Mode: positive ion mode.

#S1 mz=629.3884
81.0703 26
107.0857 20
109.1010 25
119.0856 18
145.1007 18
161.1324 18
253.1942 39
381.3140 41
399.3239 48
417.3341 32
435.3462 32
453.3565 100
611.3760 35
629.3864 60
By mass alone: 161.1324 C12H17+, 119.0856 C9H11+, 109.1010 C8H13+, 107.0857 C8H11+, 81.0703 C6H9+. No confident formula. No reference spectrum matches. It comes off at 6.3 min.

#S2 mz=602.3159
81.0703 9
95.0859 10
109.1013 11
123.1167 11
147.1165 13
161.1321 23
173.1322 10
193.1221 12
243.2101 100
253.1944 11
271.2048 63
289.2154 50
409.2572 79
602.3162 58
Likely formula C29H44O12 ([M+NH4]+, ion C29H48NO12+). It comes off at 6.4 min.

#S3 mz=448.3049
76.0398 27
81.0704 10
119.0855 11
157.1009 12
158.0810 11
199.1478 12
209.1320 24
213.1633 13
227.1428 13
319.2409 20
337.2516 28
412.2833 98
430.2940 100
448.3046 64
The ion is C26H42NO5+. It comes off at 6.5 min.

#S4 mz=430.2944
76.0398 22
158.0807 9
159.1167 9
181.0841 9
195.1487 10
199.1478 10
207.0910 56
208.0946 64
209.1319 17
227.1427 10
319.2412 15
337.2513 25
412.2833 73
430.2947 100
The ion is C26H40NO4+. It comes off at 6.5 min.

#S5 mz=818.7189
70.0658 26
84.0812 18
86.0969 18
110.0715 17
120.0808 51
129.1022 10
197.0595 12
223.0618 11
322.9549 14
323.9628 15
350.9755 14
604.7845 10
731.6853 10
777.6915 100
The ion is C49H97NNaO6+. Another ion of the same compound would help confirm this. It comes off at 6.3 min.

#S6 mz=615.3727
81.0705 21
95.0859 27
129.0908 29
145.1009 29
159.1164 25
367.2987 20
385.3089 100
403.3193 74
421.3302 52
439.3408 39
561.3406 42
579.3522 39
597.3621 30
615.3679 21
The ion is C32H55O11+. It comes off at 6.2 min.

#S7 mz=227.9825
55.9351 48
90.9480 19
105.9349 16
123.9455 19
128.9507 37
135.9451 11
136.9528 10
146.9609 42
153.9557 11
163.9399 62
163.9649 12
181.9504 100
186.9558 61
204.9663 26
Likely inorganic or metal-containing ion. It comes off at 6.2 min.

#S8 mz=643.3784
76.0399 52 C2H6NO2+
133.1010 20 C10H13+
158.0811 23 C7H12NO3+
161.1322 21 C12H17+
201.1635 37 C15H21+
215.1788 26 C16H23+
321.2564 31
339.2676 46
414.2990 92
432.3103 39 C26H42NO4+
450.3202 90
608.3423 28 C32H50NO10+ (H2O + NH3 lost)
626.3515 100
643.3806 79 C32H55N2O11+ (precursor)
Likely formula C32H51NO11 ([M+NH4]+, ion C32H55N2O11+). Class: Steroids and steroid derivatives. It comes off at 6.3 min.
Ranked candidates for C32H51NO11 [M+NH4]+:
- Glycochenodeoxycholic acid 3-glucuronide, CC(CCC(=O)NCC(=O)O)C1CCC2C3C(O)CC4CC(OC5OC(C(=O)O)C(O)C(O)C5O)CCC4(C)C3CCC12C (18%)
- other (82%)

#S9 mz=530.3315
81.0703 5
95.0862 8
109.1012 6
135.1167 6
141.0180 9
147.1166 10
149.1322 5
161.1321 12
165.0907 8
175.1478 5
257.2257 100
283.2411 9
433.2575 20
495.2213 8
Likely formula C27H44O9 ([M+NH4]+, ion C27H48NO9+). It comes off at 6.4 min.

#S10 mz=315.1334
85.0289 86 C4H5O2+
86.0324 30
210.0917 27 C14H12NO+
212.0945 18 C13H12N2O+•
212.2015 33
227.1174 90 C14H15N2O+ (C3H4O3 lost)
240.0883 15
255.1119 84
269.1279 36
272.1148 17
283.1071 13
287.1385 59 C16H19N2O3+ (CO lost)
297.1226 63
315.1334 100 C17H19N2O4+ (precursor)
Likely formula C17H18N2O4 ([M+H]+, ion C17H19N2O4+). It comes off at 6.3 min.
Ranked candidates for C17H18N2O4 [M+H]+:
- C=CC1=C(C)C(=O)NC1=Cc1[nH]c(C=O)c(CCC(=O)O)c1C (28%)
- C=CC1=C(C)C(=Cc2[nH]c(C=O)c(CCC(=O)O)c2C)NC1=O (7%)
- other (65%)

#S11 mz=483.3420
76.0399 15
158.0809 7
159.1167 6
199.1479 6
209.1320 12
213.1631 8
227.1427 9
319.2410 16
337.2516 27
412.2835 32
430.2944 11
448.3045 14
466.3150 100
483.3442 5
The ion is C26H47N2O6+. It comes off at 6.5 min.

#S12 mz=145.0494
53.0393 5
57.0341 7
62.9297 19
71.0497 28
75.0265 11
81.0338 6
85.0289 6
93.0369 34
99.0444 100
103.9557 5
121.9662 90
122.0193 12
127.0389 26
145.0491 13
The ion is C6H9O4+. It comes off at 6.2 min.

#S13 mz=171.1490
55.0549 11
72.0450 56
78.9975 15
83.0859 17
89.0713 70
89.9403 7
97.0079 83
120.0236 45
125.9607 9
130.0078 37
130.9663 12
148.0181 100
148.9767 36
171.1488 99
Likely formula C9H18N2O ([M+H]+, ion C9H19N2O+). Much of the strong signal is not assigned to this ion. It comes off at 6.2 min.

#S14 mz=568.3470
100.0759 19 C5H10NO+
107.0856 17 C8H11+
135.1166 17 C10H15+
161.1323 15 C12H17+
211.1480 15 C16H19+
215.1788 19 C16H23+
321.2567 34
339.2674 47
356.2935 92
374.3038 29
392.3148 100
532.3245 26
550.3352 74
568.3464 81 C30H50NO9+ (precursor)
Likely formula C30H49NO9 ([M+H]+, ion C30H50NO9+). Class: Steroids and steroid derivatives. It comes off at 6.5 min.

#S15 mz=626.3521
76.0399 31 C2H6NO2+
81.0705 13 C6H9+
107.0858 12 C8H11+
133.1009 11 C10H13+
158.0810 12 C7H12NO3+
175.1475 11 C13H19+
201.1633 17 C15H21+
215.1792 12 C16H23+
321.2572 17 C24H33+
339.2674 19
414.2988 52
432.3098 100
450.3201 66
590.3314 14 C32H48NO9+ (2 H2O lost)
[M+H]+ of C32H51NO11; a weak lead is Glycochenodeoxycholic acid 3-glucuronide, CC(CCC(=O)NCC(=O)O)C1CCC2C3C(O)CC4CC(OC5OC(C(=O)O)C(O)C(O)C5O)CCC4(C)C3CCC12C or something close to it. Class: Steroids and steroid derivatives. It comes off at 6.4 min.
Ranked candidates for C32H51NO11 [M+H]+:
- Glycochenodeoxycholic acid 3-glucuronide, CC(CCC(=O)NCC(=O)O)C1CCC2C3C(O)CC4CC(OC5OC(C(=O)O)C(O)C(O)C5O)CCC4(C)C3CCC12C (30%)
- CC(CCC(=O)NCC(=O)O)C1CCC2C3CCC4CC(OC5OC(C(=O)O)C(O)C(O)C5O)CCC4(C)C3CC(O)C12C (in silico) (4%)
- other (66%)

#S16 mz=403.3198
81.0703 14 C6H9+
95.0857 19 C7H11+
105.0700 15 C8H9+
107.0855 15 C8H11+
109.1013 15 C8H13+
121.1010 12 C9H13+
129.0908 14 C7H13O2+
135.1168 12 C10H15+
145.1005 20 C11H13+
147.1163 14 C11H15+
159.1164 17 C12H15+
367.2975 16
385.3088 100
403.3197 98 C26H43O3+ (precursor)
The ion is C26H43O3+. Class: Steroids and steroid derivatives. Possibly formed in the source. It comes off at 6.2 min.

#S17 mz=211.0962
79.0547 4 C6H7+
81.0704 3
105.0700 16 C8H9+
121.0650 3
128.9507 5
135.0801 8 C9H11O+ (C2H4O3 lost)
146.9613 6
147.1165 5
150.0673 3
151.0751 100 C9H11O2+ (C2H4O2 lost)
165.0907 79 C10H13O2+ (CH2O2 lost)
193.0856 91 C11H13O3+ (H2O lost)
193.1224 4
211.0957 9 C11H15O4+ (precursor)
[M+H]+ of C11H14O4; a weak lead is 3-(3,5-dimethoxyphenyl)propanoic acid, COc1cc(CCC(=O)O)cc(OC)c1 or something close to it. Class: Phenylpropanoic acids. It comes off at 6.5 min.
Ranked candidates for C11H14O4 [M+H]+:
- 3-(3,5-dimethoxyphenyl)propanoic acid, COc1cc(CCC(=O)O)cc(OC)c1 (38%)
- other (62%)

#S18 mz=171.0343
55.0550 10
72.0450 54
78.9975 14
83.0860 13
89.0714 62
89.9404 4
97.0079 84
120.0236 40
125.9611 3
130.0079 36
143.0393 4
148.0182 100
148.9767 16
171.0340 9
No confident formula. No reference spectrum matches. It comes off at 6.3 min.

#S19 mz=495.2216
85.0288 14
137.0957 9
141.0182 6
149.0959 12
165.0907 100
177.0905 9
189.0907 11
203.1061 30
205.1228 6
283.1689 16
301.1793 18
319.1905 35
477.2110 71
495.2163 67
Precursor loses C6H8O6 to 319.1905. By mass alone: 149.0959 C10H13O+, 85.0288 C4H5O2+. Ranked ion formulas (unconfirmed): C24H30F3N4O4+ 0.09. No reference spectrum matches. It comes off at 6.4 min.

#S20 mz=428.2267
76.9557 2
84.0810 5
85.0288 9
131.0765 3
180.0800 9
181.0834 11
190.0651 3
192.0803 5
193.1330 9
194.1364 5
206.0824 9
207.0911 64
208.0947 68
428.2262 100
The ion is C25H27N6O+. The selected precursor is its M+1 isotope peak. It comes off at 6.4 min.

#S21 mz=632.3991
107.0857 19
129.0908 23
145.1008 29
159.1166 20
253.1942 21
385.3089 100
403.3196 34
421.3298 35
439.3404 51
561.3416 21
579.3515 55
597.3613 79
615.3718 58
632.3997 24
Likely formula C32H54O11 ([M+NH4]+, ion C32H58NO11+). It comes off at 6.2 min.

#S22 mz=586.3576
81.0704 29 C6H9+
95.0860 13 C7H11+
107.0856 14 C8H11+
109.1014 11 C8H13+
119.0855 10 C9H11+
121.1013 12 C9H13+
133.1008 12 C10H13+
135.1166 20 C10H15+
147.1166 12 C11H15+
161.1321 21 C12H17+
175.1482 10 C13H19+
357.2776 100
375.2878 20
586.3577 44 C30H52NO10+ (precursor)
The ion is C30H52NO10+. Class: Steroids and steroid derivatives. It comes off at 6.4 min.

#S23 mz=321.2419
81.0705 30 C6H9+
93.0702 16 C7H9+
95.0859 43 C7H11+
107.0857 20 C8H11+
109.1012 23 C8H13+
119.0854 13 C9H11+
121.1012 35 C9H13+
135.1166 17 C10H15+
165.0907 100 C10H13O2+
189.1636 14 C14H21+
191.1791 62 C14H23+
229.1951 12 C17H25+ (C3H8O3 lost)
303.2310 70
321.2399 41 C20H33O3+ (precursor)
Likely formula C20H32O3 ([M+H]+, ion C20H33O3+). It comes off at 6.4 min.

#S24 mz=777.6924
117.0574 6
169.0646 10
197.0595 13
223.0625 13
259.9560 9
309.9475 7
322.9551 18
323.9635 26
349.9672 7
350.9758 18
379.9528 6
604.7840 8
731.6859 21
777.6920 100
The ion is C47H94NaO6+. It comes off at 6.3 min.

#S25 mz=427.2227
84.0812 7 C5H10N+
153.0696 2
165.1382 2
180.0803 15 C13H10N+
190.0645 3
192.0670 3
192.0808 5 C14H10N+
193.1331 13 C11H17N2O+ from *n1c(CCC)nc2c1C(=O)CCCC2
196.0754 2
205.0755 5 C14H9N2+
206.0834 12 C14H10N2+•
207.0913 100 C14H11N2+
384.2051 3
427.2229 77 C25H27N6O+ (precursor)
Likely Pratosartan, CCCc1nc2c(n1Cc1ccc(-c3ccccc3-c3nn[nH]n3)cc1)C(=O)CCCC2 (C25H26N6O, [M+H]+). Class: Benzene and substituted derivatives. It comes off at 6.3 min.
Ranked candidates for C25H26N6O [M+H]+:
- Pratosartan, CCCc1nc2c(n1Cc1ccc(-c3ccccc3-c3nn[nH]n3)cc1)C(=O)CCCC2 (82%)
- other (18%)

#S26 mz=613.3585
55.0550 2
83.0860 3
120.0808 3
121.0887 2
126.0913 4
136.1118 1
138.0911 5 C8H12NO+
162.0909 1
180.1016 100 C10H14NO2+
305.1853 10
613.3583 36 C33H49N4O7+ (precursor)
Tentative composition C33H49N4O7+. It comes off at 6.3 min.

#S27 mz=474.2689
67.0547 6 C5H7+
69.0705 4 C5H9+
81.0703 16 C6H9+
93.0702 20 C7H9+
95.0859 15 C7H11+
107.0858 22 C8H11+
109.1013 22 C8H13+
121.1012 18 C9H13+
123.1166 8 C9H15+
135.1164 5 C10H15+
147.1164 5 C11H15+
149.1322 27 C11H17+
245.1888 5
263.1999 100
Likely formula C23H36O9 ([M+NH4]+, ion C23H40NO9+). It comes off at 6.5 min.

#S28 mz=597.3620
81.0704 16 C6H9+
95.0858 20 C7H11+
107.0859 17 C8H11+
145.1007 21 C11H13+
147.1166 16 C11H15+
159.1166 20 C12H15+
253.1948 18 C19H25+
367.2970 16
385.3087 62
403.3193 25
543.3325 15 C32H47O7+ (3 H2O lost)
561.3408 100
579.3508 51
597.3622 28 C32H53O10+ (precursor)
The ion is C32H53O10+. Class: Steroids and steroid derivatives. It comes off at 6.2 min.

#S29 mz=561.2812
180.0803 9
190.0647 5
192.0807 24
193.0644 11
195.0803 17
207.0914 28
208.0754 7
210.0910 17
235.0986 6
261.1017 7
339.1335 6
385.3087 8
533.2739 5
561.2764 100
No confident formula. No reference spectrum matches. It comes off at 6.2 min.

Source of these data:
Organism: Homo sapiens
Study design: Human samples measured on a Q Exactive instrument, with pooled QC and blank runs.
Method: Q Exactive
Title: data grenoble-08-06-2020-blabla
Keywords: chu
Repository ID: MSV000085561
